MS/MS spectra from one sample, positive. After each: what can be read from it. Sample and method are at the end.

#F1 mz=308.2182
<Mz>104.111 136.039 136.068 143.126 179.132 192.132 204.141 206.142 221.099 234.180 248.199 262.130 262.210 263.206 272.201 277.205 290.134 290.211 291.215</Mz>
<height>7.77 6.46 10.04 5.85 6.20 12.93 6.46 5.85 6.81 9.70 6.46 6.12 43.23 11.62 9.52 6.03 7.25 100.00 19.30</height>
<assignment>"" "C7H6NO2+" "" "" "" "" "" "" "" "" "C16H26NO+" "" "" "" "C18H26NO+" "" "" "C18H28NO2+" ""</assignment>
Annotation: Likely formula C18H29NO3 ([M+H]+, ion C18H30NO3+). This scan alone may not settle the call. Observed at 4.0 min.
Possible structures for C18H29NO3 [M+H]+ (probability): O=C(O)CC1(CN2CC3(CCCCC3)CC2=O)CCCCC1: 25% | something else: 75%

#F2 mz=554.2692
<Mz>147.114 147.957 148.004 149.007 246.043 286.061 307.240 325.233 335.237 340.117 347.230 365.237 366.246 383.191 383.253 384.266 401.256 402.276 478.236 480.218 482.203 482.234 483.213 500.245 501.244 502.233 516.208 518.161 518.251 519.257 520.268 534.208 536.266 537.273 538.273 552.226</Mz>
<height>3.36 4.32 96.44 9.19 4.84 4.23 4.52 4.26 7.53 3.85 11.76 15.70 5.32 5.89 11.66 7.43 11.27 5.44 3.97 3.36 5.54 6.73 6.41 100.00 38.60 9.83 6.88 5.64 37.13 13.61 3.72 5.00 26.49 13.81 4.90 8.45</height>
<assignment>"" "" "" "" "C9H12NO5S+" "" "" "C17H34NaO4+" "" "" "" "C18H37O5S+" "" "" "C23H36NaO3+" "" "" "" "" "" "" "" "" "" "C23H42NaO8S+" "" "" "" "" "" "" "" "C26H43NNaO7S+" "" "" ""</assignment>
Annotation: Likely formula C26H45NO8S ([M+Na]+, ion C26H45NNaO8S+). Likely class: Steroids and steroid derivatives. This scan alone may not settle the call. Observed at 4.1 min.

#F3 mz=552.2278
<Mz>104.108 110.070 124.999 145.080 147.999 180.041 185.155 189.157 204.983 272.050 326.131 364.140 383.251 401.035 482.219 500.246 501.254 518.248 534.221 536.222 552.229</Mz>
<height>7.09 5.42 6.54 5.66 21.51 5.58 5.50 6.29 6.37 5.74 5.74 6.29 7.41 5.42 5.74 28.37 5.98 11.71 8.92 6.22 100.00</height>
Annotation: Neutral losses: H2O to 534.221. Low-mass fragments fit 104.108 C5H14NO+. Possible markers: 104.108 (choline). No confident formula. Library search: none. Observed at 4.2 min.

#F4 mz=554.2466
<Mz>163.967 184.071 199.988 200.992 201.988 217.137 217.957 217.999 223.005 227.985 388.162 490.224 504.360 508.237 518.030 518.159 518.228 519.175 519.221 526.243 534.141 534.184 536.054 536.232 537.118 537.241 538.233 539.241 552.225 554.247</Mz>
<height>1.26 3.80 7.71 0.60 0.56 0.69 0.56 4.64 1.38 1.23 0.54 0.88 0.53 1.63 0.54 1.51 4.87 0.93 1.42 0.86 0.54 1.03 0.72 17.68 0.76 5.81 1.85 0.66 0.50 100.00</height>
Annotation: Tentative composition C29H36N3O8+. This scan alone may not settle the call. Observed at 4.4 min.

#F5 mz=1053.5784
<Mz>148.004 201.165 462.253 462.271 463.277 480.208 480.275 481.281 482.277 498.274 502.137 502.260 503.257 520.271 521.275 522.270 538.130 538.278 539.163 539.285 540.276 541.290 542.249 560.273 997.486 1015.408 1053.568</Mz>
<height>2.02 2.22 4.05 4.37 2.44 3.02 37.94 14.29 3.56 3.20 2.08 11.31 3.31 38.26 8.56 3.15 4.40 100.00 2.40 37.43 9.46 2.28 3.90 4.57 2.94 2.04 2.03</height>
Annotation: Ion formula C52H90N2NaO14S2+; adduct and structure open. Much of the strong signal is not assigned to this ion. Observed at 4.4 min.

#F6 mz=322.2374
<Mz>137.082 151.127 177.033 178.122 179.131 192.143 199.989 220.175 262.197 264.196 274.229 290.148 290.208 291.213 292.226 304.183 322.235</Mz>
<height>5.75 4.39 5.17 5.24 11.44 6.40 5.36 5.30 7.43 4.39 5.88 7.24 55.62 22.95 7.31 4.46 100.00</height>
<assignment>"" "" "" "C11H16NO+" "" "" "" "" "" "C16H26NO2+" "" "" "C18H28NO2+" "" "C18H30NO2+" "" "precursor"</assignment>
Annotation: Tentative composition C19H32NO3+. This scan alone may not settle the call. Observed at 4.5 min.

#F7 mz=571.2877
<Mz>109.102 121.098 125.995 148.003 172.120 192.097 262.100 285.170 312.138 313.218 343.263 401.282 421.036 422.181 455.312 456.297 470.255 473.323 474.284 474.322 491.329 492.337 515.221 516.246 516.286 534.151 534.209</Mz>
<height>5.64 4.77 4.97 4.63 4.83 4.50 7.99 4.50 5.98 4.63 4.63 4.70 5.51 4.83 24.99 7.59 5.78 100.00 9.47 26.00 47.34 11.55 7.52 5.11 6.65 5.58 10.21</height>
<assignment>"C8H13+" "" "" "" "" "" "" "C15H25O5+" "" "" "" "C24H42NaOS+" "" "" "C24H48NaO4S+" "" "" "C27H46NaO5+" "" "" "C27H48NaO6+" "" "" "" "" "" ""</assignment>
Annotation: Tentative composition C27H48NaO9S+. This scan alone may not settle the call. Observed at 4.6 min.
Possible structures for C27H48O9S [M+Na]+ (probability): 5beta-scymnol sulfate, CC(CCC(O)C(CO)COS(=O)(=O)O)C1CCC2C3C(O)CC4CC(O)CCC4(C)C3CC(O)C12C: 15% | CC(CO)CCCC(C)C1C(O)C(OS(=O)(=O)O)C2C3CC(O)C4(O)CC(O)CCC4(C)C3CCC12C: 3% | something else: 82%

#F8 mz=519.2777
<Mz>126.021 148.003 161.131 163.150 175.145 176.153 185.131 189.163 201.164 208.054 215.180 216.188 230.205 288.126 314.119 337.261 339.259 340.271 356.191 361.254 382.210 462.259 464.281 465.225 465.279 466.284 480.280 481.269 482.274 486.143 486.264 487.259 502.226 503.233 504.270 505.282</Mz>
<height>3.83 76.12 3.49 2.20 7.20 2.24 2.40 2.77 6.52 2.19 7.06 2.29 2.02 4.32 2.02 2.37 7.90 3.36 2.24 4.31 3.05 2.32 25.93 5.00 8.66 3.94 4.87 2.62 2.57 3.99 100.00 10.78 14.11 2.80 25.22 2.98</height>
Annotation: Tentative composition C27H44NaO6S+. This ion alone may not settle the call. Much of the strong signal is not assigned to this ion. Observed at 4.8 min.

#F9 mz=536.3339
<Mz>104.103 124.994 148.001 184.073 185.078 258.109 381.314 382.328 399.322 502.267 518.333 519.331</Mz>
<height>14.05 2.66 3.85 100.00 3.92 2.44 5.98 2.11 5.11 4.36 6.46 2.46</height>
<assignment>"" "" "" "C5H15NO4P+" "" "" "C20H46O4P+" "" "" "" "" ""</assignment>
Annotation: Probably PC 18:1, C26H50NO8P, as [M+H]+. Observed at 4.9 min.

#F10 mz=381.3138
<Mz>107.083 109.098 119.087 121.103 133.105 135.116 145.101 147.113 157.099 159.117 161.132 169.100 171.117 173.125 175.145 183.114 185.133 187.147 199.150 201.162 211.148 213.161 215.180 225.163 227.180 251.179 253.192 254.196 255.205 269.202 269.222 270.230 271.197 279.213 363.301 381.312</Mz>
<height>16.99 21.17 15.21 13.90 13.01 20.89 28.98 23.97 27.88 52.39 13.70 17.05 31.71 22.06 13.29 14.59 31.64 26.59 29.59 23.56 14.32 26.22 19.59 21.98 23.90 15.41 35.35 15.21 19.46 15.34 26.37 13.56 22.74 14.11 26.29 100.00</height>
<assignment>"" "" "C9H11+" "" "" "C10H15+" "C11H13+" "" "" "C12H15+" "C12H17+" "C13H13+" "C13H15+" "" "" "" "C14H17+" "C14H19+" "" "C15H21+" "C16H19+" "" "C16H23+" "C17H21+" "C17H23+" "C19H23+" "C19H25+" "" "" "" "" "" "" "C21H27+" "C27H39+" "precursor"</assignment>
Annotation: Tentative composition C27H41O+. Observed at 5.0 min.
Possible structures for C27H40O [M+H]+ (probability): CC(=CC=CC(C)C1CCC2C3=CC=C4CCCCC4(C)C3CCC21C)CO: 5% | CC(C=CC1CC1C)C1CCC2C3=CC=C4CC(O)CCC4(C)C3CCC21C: 5% | C=C(C)CC=CC(C)C1CCC2C3=CC=C4CC(O)CCC4(C)C3CCC21C: 5% | something else: 85%

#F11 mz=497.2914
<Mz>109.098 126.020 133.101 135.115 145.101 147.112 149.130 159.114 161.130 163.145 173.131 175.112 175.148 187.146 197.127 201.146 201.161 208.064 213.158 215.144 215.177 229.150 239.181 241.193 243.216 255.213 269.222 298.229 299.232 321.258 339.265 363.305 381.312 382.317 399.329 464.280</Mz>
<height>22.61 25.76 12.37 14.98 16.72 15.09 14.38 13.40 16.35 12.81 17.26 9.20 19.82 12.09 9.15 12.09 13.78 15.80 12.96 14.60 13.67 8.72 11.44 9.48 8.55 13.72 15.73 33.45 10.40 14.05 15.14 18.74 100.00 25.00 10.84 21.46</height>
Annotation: Ion formula C27H45O6S+; adduct and structure open. This scan alone may not settle the call. Much of the strong signal is not assigned to this ion. Observed at 5.0 min.

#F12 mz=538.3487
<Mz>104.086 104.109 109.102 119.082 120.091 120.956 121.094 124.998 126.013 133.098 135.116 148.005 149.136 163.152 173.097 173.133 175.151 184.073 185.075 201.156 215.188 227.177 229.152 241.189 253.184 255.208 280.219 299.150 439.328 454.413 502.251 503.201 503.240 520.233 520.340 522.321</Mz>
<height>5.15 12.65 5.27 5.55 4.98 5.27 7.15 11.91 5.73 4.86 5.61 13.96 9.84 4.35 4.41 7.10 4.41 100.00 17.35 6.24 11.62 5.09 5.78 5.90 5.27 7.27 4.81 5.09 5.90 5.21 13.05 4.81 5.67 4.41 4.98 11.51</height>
<assignment>"" "" "C8H13+" "" "" "" "" "" "" "" "C10H15+" "" "" "" "C12H13O+" "C13H17+" "" "C5H15NO4P+" "" "" "" "C17H23+" "" "" "" "C19H27+" "" "" "" "" "" "" "" "" "C26H51NO7P+" "C25H49NO8P+"</assignment>
Annotation: Tentatively the lipid PC 18:0 (C26H52NO8P, [M+H]+). Observed at 5.1 min.

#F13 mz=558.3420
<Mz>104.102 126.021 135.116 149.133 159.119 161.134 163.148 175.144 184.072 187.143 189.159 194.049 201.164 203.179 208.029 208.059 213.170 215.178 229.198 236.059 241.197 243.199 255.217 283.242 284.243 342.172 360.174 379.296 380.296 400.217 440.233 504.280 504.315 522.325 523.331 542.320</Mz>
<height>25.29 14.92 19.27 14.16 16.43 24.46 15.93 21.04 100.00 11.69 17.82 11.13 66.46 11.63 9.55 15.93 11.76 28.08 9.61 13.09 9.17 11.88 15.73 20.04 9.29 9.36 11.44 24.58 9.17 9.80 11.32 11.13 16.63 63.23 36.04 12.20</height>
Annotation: Neutral losses: 2 H2O to 522.325. Low-mass fragments fit 163.148 C12H19+, 149.133 C11H17+. No confident formula. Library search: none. Observed at 5.2 min.

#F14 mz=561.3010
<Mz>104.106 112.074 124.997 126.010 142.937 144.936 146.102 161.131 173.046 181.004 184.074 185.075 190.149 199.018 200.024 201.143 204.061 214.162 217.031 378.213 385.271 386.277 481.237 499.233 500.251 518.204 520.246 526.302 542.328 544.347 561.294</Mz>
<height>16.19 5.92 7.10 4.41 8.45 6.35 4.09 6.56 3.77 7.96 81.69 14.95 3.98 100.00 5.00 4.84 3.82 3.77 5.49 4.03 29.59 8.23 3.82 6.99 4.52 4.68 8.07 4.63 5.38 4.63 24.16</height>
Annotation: Neutral losses: C6H8O6 to 385.271. Low-mass fragments fit 104.106 C5H14NO+. Possible markers: 104.106 (choline). No confident formula. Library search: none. Observed at 5.2 min.

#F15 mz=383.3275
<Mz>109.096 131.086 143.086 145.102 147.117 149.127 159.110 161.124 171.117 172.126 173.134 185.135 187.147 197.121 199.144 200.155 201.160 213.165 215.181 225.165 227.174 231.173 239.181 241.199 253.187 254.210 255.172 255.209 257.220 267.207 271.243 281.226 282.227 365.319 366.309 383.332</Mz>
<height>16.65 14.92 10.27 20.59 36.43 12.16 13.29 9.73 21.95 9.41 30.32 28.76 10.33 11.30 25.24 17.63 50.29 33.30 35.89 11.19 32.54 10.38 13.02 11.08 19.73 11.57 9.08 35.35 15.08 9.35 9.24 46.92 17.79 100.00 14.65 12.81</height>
<assignment>"" "C10H11+" "C11H11+" "C11H13+" "C11H15+" "" "" "" "C13H15+" "" "" "" "C14H19+" "" "" "" "" "C16H21+" "C16H23+" "C17H21+" "" "C16H23O+" "" "" "" "" "C18H23O+" "C19H27+" "" "" "C20H31+" "C21H29+" "" "C27H41+" "" "precursor"</assignment>
Annotation: Tentative composition C27H43O+. Likely class: Steroids and steroid derivatives. May be an in-source fragment. Observed at 5.5 min.

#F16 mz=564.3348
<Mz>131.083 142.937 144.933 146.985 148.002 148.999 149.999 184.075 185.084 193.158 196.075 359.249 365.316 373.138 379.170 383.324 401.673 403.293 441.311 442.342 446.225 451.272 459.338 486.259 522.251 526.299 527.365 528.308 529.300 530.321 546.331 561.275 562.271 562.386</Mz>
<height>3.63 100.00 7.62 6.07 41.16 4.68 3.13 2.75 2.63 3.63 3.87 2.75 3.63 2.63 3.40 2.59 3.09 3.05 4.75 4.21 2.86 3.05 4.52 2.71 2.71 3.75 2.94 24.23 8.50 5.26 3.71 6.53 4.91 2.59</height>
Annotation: Tentative composition C29H51NNaO6S+. Much of the strong signal is not assigned to this ion. Observed at 5.5 min.

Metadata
Source given for the study: animalia
Instrument: maXis
Preparation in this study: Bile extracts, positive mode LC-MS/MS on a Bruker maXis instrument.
Material: bile
Method: positive mode LC-MS/MS, maXis
Project: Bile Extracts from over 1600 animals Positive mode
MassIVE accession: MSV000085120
